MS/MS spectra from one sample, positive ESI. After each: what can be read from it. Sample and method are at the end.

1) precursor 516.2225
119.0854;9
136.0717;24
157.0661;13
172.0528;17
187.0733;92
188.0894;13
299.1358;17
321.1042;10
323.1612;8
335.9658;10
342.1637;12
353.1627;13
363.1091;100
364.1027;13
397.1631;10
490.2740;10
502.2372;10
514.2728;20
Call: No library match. Formula: undetermined. Small ions: 119.0854 C9H11+. Eluted at 2.6 min.

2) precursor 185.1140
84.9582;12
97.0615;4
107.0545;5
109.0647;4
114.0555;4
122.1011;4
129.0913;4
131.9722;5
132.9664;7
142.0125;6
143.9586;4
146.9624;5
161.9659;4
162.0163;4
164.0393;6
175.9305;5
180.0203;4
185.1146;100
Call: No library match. Formula: undetermined. Small ions: 109.0647 C7H9O+. Eluted at 2.6 min.

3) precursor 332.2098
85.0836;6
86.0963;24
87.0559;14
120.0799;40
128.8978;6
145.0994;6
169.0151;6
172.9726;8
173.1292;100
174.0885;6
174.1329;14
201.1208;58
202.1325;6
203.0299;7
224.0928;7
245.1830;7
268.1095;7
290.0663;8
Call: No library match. Formula: undetermined. Small ions: 120.0799 C8H10N+, 86.0963 C5H12N+. Commonly read as 120.0799 (phenylalanine immonium), 86.0963 (leucine or isoleucine immonium), though other structures fit. Eluted at 2.3 min.

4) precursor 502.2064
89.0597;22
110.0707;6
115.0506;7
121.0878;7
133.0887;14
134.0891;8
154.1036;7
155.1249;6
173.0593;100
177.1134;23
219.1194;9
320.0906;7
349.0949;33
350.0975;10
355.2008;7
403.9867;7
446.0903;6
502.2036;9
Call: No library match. Formula: undetermined. Small ions: 110.0707 C5H8N3+, 89.0597 C4H9O2+. Commonly read as 89.0597 (polyethylene glycol unit), though other structures fit. Eluted at 2.4 min.

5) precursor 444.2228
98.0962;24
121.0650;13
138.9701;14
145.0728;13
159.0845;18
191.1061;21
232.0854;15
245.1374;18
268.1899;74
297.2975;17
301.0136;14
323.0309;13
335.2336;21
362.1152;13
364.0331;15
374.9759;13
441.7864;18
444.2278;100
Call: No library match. Formula: undetermined. Mass differences fit C6H8O6 to 268.1899. Small ions: 98.0962 C6H12N+. Eluted at 2.3 min.

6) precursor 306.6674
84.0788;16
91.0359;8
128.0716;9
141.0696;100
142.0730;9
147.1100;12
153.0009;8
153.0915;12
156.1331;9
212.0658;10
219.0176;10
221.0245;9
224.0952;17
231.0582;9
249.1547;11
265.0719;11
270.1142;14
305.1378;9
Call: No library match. Formula: undetermined. Eluted at 2.9 min.

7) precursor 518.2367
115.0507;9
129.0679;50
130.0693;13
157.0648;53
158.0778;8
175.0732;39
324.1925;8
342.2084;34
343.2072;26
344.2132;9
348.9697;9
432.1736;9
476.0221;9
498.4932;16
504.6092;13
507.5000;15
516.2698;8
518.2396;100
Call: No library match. Formula: undetermined. Eluted at 1.8 min.

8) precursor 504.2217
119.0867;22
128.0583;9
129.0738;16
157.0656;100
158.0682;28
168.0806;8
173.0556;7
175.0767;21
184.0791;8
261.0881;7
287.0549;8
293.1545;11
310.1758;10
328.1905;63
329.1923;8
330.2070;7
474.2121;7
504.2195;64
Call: Ion formula C26H34NO9+; adduct and structure open. This scan alone may not settle the call. Eluted at 1.8 min.

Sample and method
Source: Homo sapiens
Instrument: maXis 4G
Study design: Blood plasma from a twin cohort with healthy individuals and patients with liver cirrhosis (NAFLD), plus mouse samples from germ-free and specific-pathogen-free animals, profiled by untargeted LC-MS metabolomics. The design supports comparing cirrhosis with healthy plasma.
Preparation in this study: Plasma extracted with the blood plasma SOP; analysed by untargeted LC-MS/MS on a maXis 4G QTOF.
Material: blood plasma
Clinical group: liver cirrhosis
Data set: Nobel twin study blood plasma
Accession: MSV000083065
